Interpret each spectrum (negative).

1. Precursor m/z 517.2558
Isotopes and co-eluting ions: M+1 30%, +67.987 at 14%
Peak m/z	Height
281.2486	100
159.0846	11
Likely formula C22H43O7P ([M-H+HCOONa]-, ion C23H43NaO9P-). This ion alone may not settle the call. It comes off at 8.6 min. Collision energy 30.
Peaks: 281.2486 C18H33O2-

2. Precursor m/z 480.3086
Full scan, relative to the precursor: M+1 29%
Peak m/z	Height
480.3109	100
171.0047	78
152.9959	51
Composition C23H47NO7P-; not identified further. This scan alone may not settle the call. It comes off at 8.8 min. Collision energy 30.

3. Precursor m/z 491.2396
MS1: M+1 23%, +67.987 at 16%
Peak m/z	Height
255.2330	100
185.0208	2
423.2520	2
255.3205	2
Likely formula C20H41O7P ([M-H+HCOONa]-, ion C21H41NaO9P-). This ion alone may not settle the call. It comes off at 8.5 min. Collision energy 30.
Peaks: 255.2330 C16H31O2-

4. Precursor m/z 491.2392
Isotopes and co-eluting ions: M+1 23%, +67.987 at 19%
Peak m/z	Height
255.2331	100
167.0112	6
Tentative composition C21H41NaO9P-. This ion alone may not settle the call. It comes off at 8.6 min. Collision energy 30.
Peaks: 255.2331 C16H31O2-

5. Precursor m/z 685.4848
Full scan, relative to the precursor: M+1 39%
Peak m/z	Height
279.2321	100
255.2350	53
Likely formula C38H71O8P ([M-H]-, ion C38H70O8P-). It comes off at 8.8 min. Collision energy 30.
Peaks: 279.2321 C18H31O2-
Possible structures for C38H71O8P [M-H]- (probability): CCCCCC=CCC=CCCCCCCCC(=O)OC(COC(=O)CCCCCCCCCCCCCCC)COP(=O)(O)OC, p=0.30 | CCCCCC=CCC=CCCCCCCCC(=O)OCC(COP(=O)(O)OC)OC(=O)CCCCCCCCCCCCCCC (in silico), p=0.04 | not listed, p=0.66

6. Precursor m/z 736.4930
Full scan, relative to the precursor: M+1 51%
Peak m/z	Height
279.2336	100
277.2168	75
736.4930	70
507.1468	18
Likely formula C41H72NO8P ([M-H]-, ion C41H71NO8P-). It comes off at 8.8 min. Collision energy 30.
Peaks: 277.2168 C18H29O2- | 279.2336 C18H31O2- | 736.4930 C41H71NO8P- precursor

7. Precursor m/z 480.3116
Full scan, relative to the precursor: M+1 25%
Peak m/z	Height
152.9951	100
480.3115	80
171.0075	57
[M-H]- of C23H48NO7P; a weak lead is GP-NAE 18:0, CCCCCCCCCCCCCCCCCC(=O)NCCOP(=O)(O)OCC(O)CO or something close to it. Likely class: Glycerophospholipids. It comes off at 8.8 min. Collision energy 30.
Peaks: 152.9951 C3H6O5P- | 480.3115 C23H47NO7P- precursor
Possible structures for C23H48NO7P [M-H]- (probability): GP-NAE 18:0, CCCCCCCCCCCCCCCCCC(=O)NCCOP(=O)(O)OCC(O)CO, p=0.48 | CCCCCCCCCCCCCCCCCC(=O)C(CN)OP(=O)(O)OCC(O)CO, p=0.05 | not listed, p=0.47

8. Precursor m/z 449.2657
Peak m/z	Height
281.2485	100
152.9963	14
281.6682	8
Likely formula C22H43O7P ([M-H]-, ion C22H42O7P-). It comes off at 8.5 min. Collision energy 30.
Peaks: 152.9963 C3H6O5P- | 281.2485 C18H33O2-
Possible structures for C22H43O7P [M-H]- (probability): CCCCCCCCC=CCCCCCCCC(=O)OCC(O)COP(=O)(O)OC, p=0.47 | CCCCCCCCC=CCCCCCCCC(=O)OC(CO)COP(=O)(O)OC, p=0.17 | (2-methoxy-3-phosphonooxypropyl) (Z)-octadec-9-enoate, CCCCCCCCC=CCCCCCCCC(=O)OCC(COP(=O)(O)O)OC, p=0.04 | not listed, p=0.32

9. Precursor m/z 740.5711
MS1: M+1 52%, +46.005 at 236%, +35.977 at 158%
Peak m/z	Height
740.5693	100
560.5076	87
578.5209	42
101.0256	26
Composition C42H78NO9-; not identified further. This scan alone may not settle the call. It comes off at 8.6 min. Collision energy 30.

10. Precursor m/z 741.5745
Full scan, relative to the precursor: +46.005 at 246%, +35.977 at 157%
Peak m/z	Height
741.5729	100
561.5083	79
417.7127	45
Likely the lipid HexCer 36:2;O3 (C42H79NO9, [M-H]-). What was isolated is the M+1 isotope of that ion. It comes off at 8.6 min. Collision energy 30.

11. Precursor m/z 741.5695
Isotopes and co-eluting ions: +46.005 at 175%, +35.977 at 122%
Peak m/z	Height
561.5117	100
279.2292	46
Tentatively the lipid HexCer 36:2;O3 (C42H79NO9, [M-H]-). What was isolated is the M+1 isotope of that ion. It comes off at 8.7 min. Collision energy 30.

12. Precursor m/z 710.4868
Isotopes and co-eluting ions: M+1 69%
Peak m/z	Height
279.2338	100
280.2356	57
[M-H]- of C40H71O8P; a weak lead is CCCCCC=CCC=CCCCCCCCC(=O)OCC(COP(=O)(O)OC)OC(=O)CCCCCCCC=CCC=CCCCCC or something close to it. What was isolated is the M+1 isotope of that ion. It comes off at 8.9 min. Collision energy 30.

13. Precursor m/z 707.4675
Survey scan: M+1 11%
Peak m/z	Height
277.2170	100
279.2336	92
Tentatively the lipid PA 35:2 (C38H71O8P, [M+Na-2H]-). This ion alone may not settle the call. It comes off at 8.8 min. Collision energy 30.
Peaks: 277.2170 C18H29O2- | 279.2336 C18H31O2-

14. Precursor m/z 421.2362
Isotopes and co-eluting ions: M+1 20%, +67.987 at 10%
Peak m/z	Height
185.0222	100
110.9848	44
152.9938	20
Likely formula C20H39O7P ([M-H]-, ion C20H38O7P-). This scan alone may not settle the call. It comes off at 8.6 min. Collision energy 30.
Peaks: 110.9848 CH4O4P- | 185.0222 C4H10O6P-
Possible structures for C20H39O7P [M-H]- (probability): CCCCCCC=CCCCCCCCC(=O)OCC(O)COP(=O)(O)OC (in silico), p=0.10 | not listed, p=0.90

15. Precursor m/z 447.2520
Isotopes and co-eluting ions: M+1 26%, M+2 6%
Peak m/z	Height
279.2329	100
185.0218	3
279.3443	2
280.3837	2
[M-H]- of C22H41O7P; a weak lead is CCCCCC=CCC=CCCCCCCCC(=O)OCC(O)COP(=O)(O)OC or something close to it. It comes off at 8.5 min. Collision energy 30.
Peaks: 279.2329 C18H31O2-
Possible structures for C22H41O7P [M-H]- (probability): CCCCCC=CCC=CCCCCCCCC(=O)OCC(O)COP(=O)(O)OC, p=0.56 | CCCCCC=CCC=CCCCCCCCC(=O)OC(CO)COP(=O)(O)OC (in silico), p=0.06 | not listed, p=0.38

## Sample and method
Species: Ipomoea batatas
Mass spectrometer: Shimadzu LCMS-9030
Study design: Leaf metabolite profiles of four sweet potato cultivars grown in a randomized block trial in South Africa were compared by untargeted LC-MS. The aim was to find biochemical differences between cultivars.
Material: leaves
Method: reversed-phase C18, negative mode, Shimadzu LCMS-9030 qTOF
Extract: 80% methanol
Strain: Blesbok
Run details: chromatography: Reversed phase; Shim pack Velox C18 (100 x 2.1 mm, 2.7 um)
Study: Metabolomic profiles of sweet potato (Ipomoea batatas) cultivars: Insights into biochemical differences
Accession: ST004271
